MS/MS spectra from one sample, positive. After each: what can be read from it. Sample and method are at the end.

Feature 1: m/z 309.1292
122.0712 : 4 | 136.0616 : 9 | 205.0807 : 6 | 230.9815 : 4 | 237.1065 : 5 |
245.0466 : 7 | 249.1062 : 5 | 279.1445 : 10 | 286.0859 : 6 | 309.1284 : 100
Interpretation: Best ion formula, uncertain: C12H17N6O4+. This scan alone may not settle the call. RT = 0.7 min

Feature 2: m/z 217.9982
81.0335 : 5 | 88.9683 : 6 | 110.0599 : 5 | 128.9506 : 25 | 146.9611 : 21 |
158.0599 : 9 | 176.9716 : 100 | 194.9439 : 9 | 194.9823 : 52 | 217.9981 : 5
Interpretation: Likely inorganic or metal-containing ion. RT = 0.8 min

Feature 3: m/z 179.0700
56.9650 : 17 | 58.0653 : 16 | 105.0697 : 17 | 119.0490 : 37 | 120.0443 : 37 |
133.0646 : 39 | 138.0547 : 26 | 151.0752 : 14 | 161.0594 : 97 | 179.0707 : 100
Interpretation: Ion C10H11O3+, likely [M+H]+ of C10H10O3; structure open. RT = 0.8 min.
Peak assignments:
105.0697 = C8H9+ loss of C2H2O3
119.0490 = C8H7O+ loss of C2H4O2
133.0646 = C9H9O+ loss of CH2O2
151.0752 = C9H11O2+ loss of CO
161.0594 = C10H9O2+ loss of H2O
179.0707 = precursor

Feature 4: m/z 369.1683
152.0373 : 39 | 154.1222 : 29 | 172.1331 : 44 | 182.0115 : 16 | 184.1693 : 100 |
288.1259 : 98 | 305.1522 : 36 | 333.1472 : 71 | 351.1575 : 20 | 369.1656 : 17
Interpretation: Neutral losses: H2O to 351.1575, 2 H2O to 333.1472, CH2O2 + H2O to 305.1522. Ranked ion formulas (unconfirmed): C16H26N4O4P+, score 0.69; C14H29N2O7S+, score 0.19. If right, neutral C16H25N4O4P, [M+H]+. Assuming C16H26N4O4P+: assigned ions: 351.1575 C16H24N4O3P+, 184.1693 C11H22NO+, 154.1222 C9H16NO+. RT = 0.8 min

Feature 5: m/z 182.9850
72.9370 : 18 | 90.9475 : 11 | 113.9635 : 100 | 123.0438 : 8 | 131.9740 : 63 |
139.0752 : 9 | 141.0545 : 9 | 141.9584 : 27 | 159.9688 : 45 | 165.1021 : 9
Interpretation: Likely iron adduct ion: FeC5H7N2O2+. This scan alone may not settle the call. RT = 0.8 min

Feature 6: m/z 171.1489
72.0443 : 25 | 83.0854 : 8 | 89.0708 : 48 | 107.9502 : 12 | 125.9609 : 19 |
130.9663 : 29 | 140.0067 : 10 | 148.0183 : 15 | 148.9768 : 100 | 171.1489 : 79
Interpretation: Best ion formula, uncertain: C9H19N2O+. Much of the strong signal is not assigned to this ion. RT = 0.8 min

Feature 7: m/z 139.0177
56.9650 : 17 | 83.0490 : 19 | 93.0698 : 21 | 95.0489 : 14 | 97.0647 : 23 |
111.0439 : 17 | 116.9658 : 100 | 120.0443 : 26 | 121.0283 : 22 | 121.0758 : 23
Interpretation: Not annotated. RT = 0.8 min

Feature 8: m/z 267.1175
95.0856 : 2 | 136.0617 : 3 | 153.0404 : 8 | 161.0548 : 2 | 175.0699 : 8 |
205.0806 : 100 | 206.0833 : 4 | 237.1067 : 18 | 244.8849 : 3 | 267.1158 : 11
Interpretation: Ion C8H16N6NaO3+, likely [M+Na]+ of C8H16N6O3; structure open. RT = 0.8 min.
Candidates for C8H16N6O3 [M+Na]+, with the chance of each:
COCN(COC)c1nc(N)nc(NCO)n1 (0.47)
COCNc1nc(NCO)nc(NCOC)n1 (0.10)
COCNc1nc(N)nc(N(CO)COC)n1 (0.05)
none of these (0.38)
Peak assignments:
153.0404 = C5H5N4O2+
205.0806 = C6H10N6NaO+ loss of C2H6O2
237.1067 = C7H14N6NaO2+ loss of CH2O
267.1158 = precursor

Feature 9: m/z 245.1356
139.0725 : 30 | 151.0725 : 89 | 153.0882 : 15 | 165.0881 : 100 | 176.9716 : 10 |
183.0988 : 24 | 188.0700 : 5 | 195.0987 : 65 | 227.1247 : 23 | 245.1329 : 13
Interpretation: Best ion formula, uncertain: C8H17N6O3+. RT = 0.8 min.
Candidates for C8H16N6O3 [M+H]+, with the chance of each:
COCNc1nc(NCO)nc(NCOC)n1 (0.30)
COCN(COC)c1nc(N)nc(NCO)n1 (0.18)
none of these (0.52)
Peak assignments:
165.0881 = C6H9N6+ loss of C2H8O3
183.0988 = C6H11N6O+ loss of C2H6O2
195.0987 = C7H11N6O+ loss of CH6O2
227.1247 = C8H15N6O2+ loss of H2O
245.1329 = precursor

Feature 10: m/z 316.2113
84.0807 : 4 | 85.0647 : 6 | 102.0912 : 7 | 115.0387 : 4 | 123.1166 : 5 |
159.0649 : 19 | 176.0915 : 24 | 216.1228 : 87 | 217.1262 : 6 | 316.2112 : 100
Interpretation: Tentatively COC(=O)CCC(=O)OCCN1C(C)(C)CC(O)CC1(C)C (C16H29NO5, [M+H]+). RT = 0.8 min.
Candidates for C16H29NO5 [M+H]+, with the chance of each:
COC(=O)CCC(=O)OCCN1C(C)(C)CC(O)CC1(C)C (0.66)
C=C(CC(=O)OC)OOCCN1C(C)(C)CC(O)CC1(C)C (0.06)
COC(=O)CCC(=O)OCCN1C(C)(C)CCC(O)C1(C)C (0.03)
none of these (0.25)
Peak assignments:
84.0807 = C5H10N+
85.0647 = C5H9O+
102.0912 = C5H12NO+
115.0387 = C5H7O3+
123.1166 = C9H15+
159.0649 = C7H11O4+
176.0915 = C7H14NO4+
216.1228 = C10H18NO4+
316.2112 = precursor

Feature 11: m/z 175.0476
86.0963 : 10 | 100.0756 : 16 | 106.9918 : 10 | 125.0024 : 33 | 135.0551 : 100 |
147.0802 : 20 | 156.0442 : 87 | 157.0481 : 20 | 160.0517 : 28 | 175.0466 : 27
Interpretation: Best ion formula, uncertain: C7H8N2NaO2+. This ion alone may not settle the call. RT = 0.8 min

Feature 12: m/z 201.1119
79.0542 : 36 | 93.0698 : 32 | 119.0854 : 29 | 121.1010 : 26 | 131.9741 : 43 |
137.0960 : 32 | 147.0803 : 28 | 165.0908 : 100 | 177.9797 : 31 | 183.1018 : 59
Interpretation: Ion C10H17O4+, likely [M+H]+ of C10H16O4; structure open. RT = 0.9 min.
Peak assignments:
79.0542 = C6H7+
93.0698 = C7H9+
119.0854 = C9H11+ loss of CH6O4
137.0960 = C9H13O+ loss of CH2O2 + H2O
147.0803 = C10H11O+ loss of 3 H2O
165.0908 = C10H13O2+ loss of 2 H2O
183.1018 = C10H15O3+ loss of H2O

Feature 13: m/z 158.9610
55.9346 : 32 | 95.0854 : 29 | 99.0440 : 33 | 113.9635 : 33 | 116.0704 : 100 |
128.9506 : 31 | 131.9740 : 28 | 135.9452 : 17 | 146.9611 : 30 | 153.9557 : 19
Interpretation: Likely iron adduct ion: FeC3H5NO3+. RT = 0.9 min

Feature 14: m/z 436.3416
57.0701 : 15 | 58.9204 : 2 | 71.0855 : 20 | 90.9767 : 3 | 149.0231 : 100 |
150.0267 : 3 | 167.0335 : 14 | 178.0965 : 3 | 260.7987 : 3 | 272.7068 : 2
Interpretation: Ion C26H46NO4+, likely [M+NH4]+ of C26H42O4; structure open. Class: Benzene and substituted derivatives. RT = 0.9 min.
Candidates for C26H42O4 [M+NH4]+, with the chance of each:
Dinonyl phthalate, CCCCCCCCCOC(=O)c1ccccc1C(=O)OCCCCCCCCC (0.11)
Octyl decyl phthalate, CCCCCCCCCCOC(=O)c1ccccc1C(=O)OCCCCCCCC (0.05)
1-O-heptyl 2-O-undecyl benzene-1,2-dicarboxylate, CCCCCCCCCCCOC(=O)c1ccccc1C(=O)OCCCCCCC (0.04)
bis(2-ethylheptyl) benzene-1,2-dicarboxylate, CCCCCC(CC)COC(=O)c1ccccc1C(=O)OCC(CC)CCCCC (0.03)
none of these (0.77)
Peak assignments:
57.0701 = C4H9+
71.0855 = C5H11+
149.0231 = C8H5O3+
167.0335 = C8H7O4+

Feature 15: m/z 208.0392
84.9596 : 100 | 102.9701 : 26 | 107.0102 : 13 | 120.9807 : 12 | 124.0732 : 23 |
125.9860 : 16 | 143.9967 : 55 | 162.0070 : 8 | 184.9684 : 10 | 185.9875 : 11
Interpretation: Likely calcium adduct ion: CaC7H10N3O2+. RT = 0.9 min

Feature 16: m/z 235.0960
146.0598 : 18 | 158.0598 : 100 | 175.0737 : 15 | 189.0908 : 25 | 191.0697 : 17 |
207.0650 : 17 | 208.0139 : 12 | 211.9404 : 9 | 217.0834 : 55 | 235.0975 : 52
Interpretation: Ion C13H15O4+, likely [M+H]+ of C13H14O4; structure open. RT = 0.9 min

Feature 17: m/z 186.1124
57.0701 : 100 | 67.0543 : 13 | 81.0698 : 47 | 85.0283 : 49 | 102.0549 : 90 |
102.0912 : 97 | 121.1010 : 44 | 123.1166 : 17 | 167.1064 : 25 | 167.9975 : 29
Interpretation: Ion C9H16NO3+, likely [M+H]+ of C9H15NO3; structure open. RT = 0.9 min.
Candidates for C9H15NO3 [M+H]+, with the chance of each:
CC(=O)CC(=O)NC(=O)CC(C)C (in silico) (0.07)
2-methyl-N-(3-oxobutanoyl)butanamide, CCC(C)C(=O)NC(=O)CC(C)=O (0.06)
N-(3-oxobutanoyl)pentanamide, CCCCC(=O)NC(=O)CC(C)=O (0.04)
none of these (0.83)
Peak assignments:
57.0701 = C4H9+
67.0543 = C5H7+
81.0698 = C6H9+
85.0283 = C4H5O2+
102.0549 = C4H8NO2+ loss of C5H8O
102.0912 = C5H12NO+ loss of C4H4O2

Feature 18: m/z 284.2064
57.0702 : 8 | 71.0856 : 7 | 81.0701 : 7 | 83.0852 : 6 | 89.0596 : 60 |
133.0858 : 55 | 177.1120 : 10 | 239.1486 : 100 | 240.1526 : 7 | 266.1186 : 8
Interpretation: Ion C12H30NO6+, likely [M+NH4]+ of C12H26O6; structure open. RT = 0.9 min.
Candidates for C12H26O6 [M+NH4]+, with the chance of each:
3,6,9,12,15-Pentaoxaheptadecan-1-ol, CCOCCOCCOCCOCCOCCO (0.30)
none of these (0.70)
Peak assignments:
57.0702 = C4H9+
71.0856 = C5H11+
81.0701 = C6H9+
83.0852 = C6H11+
89.0596 = C4H9O2+
239.1486 = C10H23O6+ loss of C2H7N

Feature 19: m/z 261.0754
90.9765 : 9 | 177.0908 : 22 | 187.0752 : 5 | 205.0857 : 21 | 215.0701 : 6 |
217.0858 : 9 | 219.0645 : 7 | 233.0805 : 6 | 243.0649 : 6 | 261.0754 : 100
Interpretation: Ion C14H13O5+, likely [M+H]+ of C14H12O5; structure open. RT = 0.9 min.
Candidates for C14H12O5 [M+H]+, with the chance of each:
COc1cc(O)c2c(=O)oc3c(c2c1)C(=O)CC3C (0.06)
1-deoxyrubralactone, COc1cc(O)c2c(=O)oc3c(c2c1)C(C)CC3=O (0.06)
6-hydroxy-2,3,8-trimethyl-4-oxochromene-5,7-dicarbaldehyde, Cc1oc2c(C)c(C=O)c(O)c(C=O)c2c(=O)c1C (0.04)
none of these (0.84)
Peak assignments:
177.0908 = C11H13O2+ loss of C3O3
187.0752 = C12H11O2+ loss of C2H2O3
205.0857 = C12H13O3+ loss of C2O2
215.0701 = C13H11O3+ loss of CH2O2
217.0858 = C13H13O3+ loss of CO2
219.0645 = C12H11O4+ loss of C2H2O
233.0805 = C13H13O4+ loss of CO
243.0649 = C14H11O4+ loss of H2O
261.0754 = precursor

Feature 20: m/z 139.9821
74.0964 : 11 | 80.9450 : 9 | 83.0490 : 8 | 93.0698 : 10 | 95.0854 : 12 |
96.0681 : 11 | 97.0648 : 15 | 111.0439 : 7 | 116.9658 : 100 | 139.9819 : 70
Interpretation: No annotation. RT = 0.9 min

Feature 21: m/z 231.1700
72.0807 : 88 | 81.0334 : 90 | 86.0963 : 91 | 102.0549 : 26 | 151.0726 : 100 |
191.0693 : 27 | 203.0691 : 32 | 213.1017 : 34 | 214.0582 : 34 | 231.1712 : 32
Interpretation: Best ion formula, uncertain: C11H23N2O3+. RT = 0.9 min.
Candidates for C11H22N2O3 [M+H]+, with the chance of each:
Valylleucine, CC(C)CC(NC(=O)C(N)C(C)C)C(=O)O (0.14)
none of these (0.86)
Peak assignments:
72.0807 = C4H10N+
81.0334 = C5H5O+
86.0963 = C5H12N+
102.0549 = C4H8NO2+
231.1712 = precursor

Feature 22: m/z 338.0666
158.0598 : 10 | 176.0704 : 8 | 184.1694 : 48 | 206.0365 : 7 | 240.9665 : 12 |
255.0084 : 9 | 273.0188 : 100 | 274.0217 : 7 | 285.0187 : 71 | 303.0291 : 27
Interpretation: Ion C12H18Cl2N3O4+, likely [M+NH4]+ of C12H14Cl2N2O4; structure open. RT = 0.9 min.
Candidates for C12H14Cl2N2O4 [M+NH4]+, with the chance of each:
NC(=O)c1ccc(C(O)C(CO)NC(=O)C(Cl)Cl)cc1 (0.18)
O=CNc1ccc(C(O)C(CO)NC(=O)C(Cl)Cl)cc1 (in silico) (0.12)
none of these (0.70)
Peak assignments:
158.0598 = C10H8NO+
176.0704 = C10H10NO2+
206.0365 = C11H9ClNO+
255.0084 = C11H9Cl2N2O+ loss of CH9NO3
273.0188 = C11H11Cl2N2O2+ loss of CH7NO2
285.0187 = C12H11Cl2N2O2+ loss of 2 H2O + NH3
303.0291 = C12H13Cl2N2O3+ loss of H2O + NH3

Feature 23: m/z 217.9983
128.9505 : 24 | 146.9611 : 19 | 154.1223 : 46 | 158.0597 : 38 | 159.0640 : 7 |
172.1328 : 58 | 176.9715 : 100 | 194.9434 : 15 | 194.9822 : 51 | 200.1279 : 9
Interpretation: Best ion formula, uncertain: C6H7ClFNNaO3+. This scan alone may not settle the call. Much of the strong signal is not assigned to this ion. RT = 0.9 min

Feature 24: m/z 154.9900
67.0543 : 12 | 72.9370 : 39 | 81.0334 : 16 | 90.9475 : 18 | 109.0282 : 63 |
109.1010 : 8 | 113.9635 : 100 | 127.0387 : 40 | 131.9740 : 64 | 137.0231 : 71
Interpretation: Likely iron adduct ion: FeC4H7N2O+. RT = 1.0 min

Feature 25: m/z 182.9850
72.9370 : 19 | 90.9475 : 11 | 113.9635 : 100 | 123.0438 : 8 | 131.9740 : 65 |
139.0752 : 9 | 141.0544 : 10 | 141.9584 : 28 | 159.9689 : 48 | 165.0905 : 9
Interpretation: Likely iron adduct ion: FeC5H7N2O2+. This scan alone may not settle the call. RT = 1.0 min

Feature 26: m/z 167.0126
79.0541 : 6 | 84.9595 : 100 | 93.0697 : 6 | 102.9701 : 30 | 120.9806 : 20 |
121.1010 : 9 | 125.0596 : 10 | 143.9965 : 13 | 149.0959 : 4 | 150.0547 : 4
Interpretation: Likely inorganic or metal-containing ion. RT = 1.0 min

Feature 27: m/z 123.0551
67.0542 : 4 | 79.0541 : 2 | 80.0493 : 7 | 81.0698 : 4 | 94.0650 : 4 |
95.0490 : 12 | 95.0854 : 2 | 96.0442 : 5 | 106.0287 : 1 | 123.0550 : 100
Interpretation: The ion is C6H7N2O+. RT = 1.0 min

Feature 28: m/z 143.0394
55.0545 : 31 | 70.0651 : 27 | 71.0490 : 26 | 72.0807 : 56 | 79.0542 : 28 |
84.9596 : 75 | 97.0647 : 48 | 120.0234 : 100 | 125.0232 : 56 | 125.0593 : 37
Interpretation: By mass alone: 97.0647 C6H9O+, 79.0542 C6H7+, 71.0490 C4H7O+, 70.0651 C4H8N+. Commonly read as 70.0651 (proline immonium), though other structures fit. RT = 1.0 min

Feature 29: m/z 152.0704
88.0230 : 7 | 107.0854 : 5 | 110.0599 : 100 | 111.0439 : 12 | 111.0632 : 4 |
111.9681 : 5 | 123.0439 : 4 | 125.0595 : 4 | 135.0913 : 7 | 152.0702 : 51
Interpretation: Tentatively Acetaminophen, CC(=O)Nc1ccc(O)cc1 (C8H9NO2, [M+H]+). RT = 1.0 min.
Candidates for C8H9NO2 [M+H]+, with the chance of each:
Acetaminophen, CC(=O)Nc1ccc(O)cc1 (0.51)
3-Acetamidophenol, CC(=O)Nc1cccc(O)c1 (0.13)
N-(6-oxocyclohexa-1,4-dien-1-yl)acetamide, CC(=O)NC1=CCC=CC1=O (0.03)
none of these (0.33)
Peak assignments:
110.0599 = C6H8NO+ loss of C2H2O
111.0439 = C6H7O2+ loss of C2H3N
123.0439 = C7H7O2+ loss of CH3N
152.0702 = precursor

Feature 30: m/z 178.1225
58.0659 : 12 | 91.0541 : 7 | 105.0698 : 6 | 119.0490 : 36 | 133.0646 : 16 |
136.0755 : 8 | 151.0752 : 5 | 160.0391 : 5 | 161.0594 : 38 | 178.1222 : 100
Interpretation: The ion is C11H16NO+. RT = 1.0 min.
Candidates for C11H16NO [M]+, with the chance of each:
(2-formylphenyl)methyl-trimethylazanium, C[N+](C)(C)Cc1ccccc1C=O (0.25)
trimethyl(phenacyl)azanium, C[N+](C)(C)CC(=O)c1ccccc1 (0.04)
(3-formylphenyl)methyl-trimethylazanium, C[N+](C)(C)Cc1cccc(C=O)c1 (0.03)
none of these (0.68)
Peak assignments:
58.0659 = C3H8N+
91.0541 = C7H7+ loss of C4H9NO
105.0698 = C8H9+ loss of C3H7NO
119.0490 = C8H7O+ loss of C3H9N
133.0646 = C9H9O+ loss of C2H7N
136.0755 = C8H10NO+ loss of C3H6
178.1222 = precursor

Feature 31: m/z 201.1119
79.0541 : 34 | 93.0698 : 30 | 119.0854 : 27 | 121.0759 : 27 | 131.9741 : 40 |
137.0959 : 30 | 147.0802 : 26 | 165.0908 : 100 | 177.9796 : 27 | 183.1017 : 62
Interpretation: Ion C10H17O4+, likely [M+H]+ of C10H16O4; structure open. RT = 1.0 min.
Peak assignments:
79.0541 = C6H7+
93.0698 = C7H9+
119.0854 = C9H11+ loss of CH6O4
137.0959 = C9H13O+ loss of CH2O2 + H2O
147.0802 = C10H11O+ loss of 3 H2O
165.0908 = C10H13O2+ loss of 2 H2O
183.1017 = C10H15O3+ loss of H2O

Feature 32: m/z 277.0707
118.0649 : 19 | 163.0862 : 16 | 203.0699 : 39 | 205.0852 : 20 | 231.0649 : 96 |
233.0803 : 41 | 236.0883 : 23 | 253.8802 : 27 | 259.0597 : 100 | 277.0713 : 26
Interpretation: Ion C14H13O6+, likely [M+H]+ of C14H12O6; structure open. This scan alone may not settle the call. RT = 1.0 min.
Peak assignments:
203.0699 = C12H11O3+ loss of C2H2O3
205.0852 = C12H13O3+ loss of C2O3
231.0649 = C13H11O4+ loss of CH2O2
233.0803 = C13H13O4+ loss of CO2
259.0597 = C14H11O5+ loss of H2O
277.0713 = precursor

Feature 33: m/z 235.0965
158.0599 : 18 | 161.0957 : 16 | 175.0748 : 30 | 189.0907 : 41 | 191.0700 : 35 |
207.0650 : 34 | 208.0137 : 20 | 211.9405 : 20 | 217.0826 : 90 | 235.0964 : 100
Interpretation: Neutral losses: C2H4 to 207.0650, CH2O2 to 189.0907, C2H4O2 to 175.0748, C2H2O3 to 161.0957. RT = 1.0 min

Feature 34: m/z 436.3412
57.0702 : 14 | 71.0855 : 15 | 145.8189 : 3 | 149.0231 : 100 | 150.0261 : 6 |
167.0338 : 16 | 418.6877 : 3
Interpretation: Ion C26H46NO4+, likely [M+NH4]+ of C26H42O4; structure open. Class: Benzene and substituted derivatives. RT = 1.0 min.
Candidates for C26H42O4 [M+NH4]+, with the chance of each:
Dinonyl phthalate, CCCCCCCCCOC(=O)c1ccccc1C(=O)OCCCCCCCCC (0.11)
Octyl decyl phthalate, CCCCCCCCCCOC(=O)c1ccccc1C(=O)OCCCCCCCC (0.05)
1-O-heptyl 2-O-undecyl benzene-1,2-dicarboxylate, CCCCCCCCCCCOC(=O)c1ccccc1C(=O)OCCCCCCC (0.04)
bis(2-ethylheptyl) benzene-1,2-dicarboxylate, CCCCCC(CC)COC(=O)c1ccccc1C(=O)OCC(CC)CCCCC (0.03)
none of these (0.77)
Peak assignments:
57.0702 = C4H9+
71.0855 = C5H11+
149.0231 = C8H5O3+
167.0338 = C8H7O4+

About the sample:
Organism or sample type: Alternaria
Instrument: Q Exactive
Run details: time: 3 weeks; material: fungal culture extract; method: C18 reverse phase, positive ESI, Q Exactive; extract: ethyl acetate
Project: Chemical and Genetic Fungal Diversity
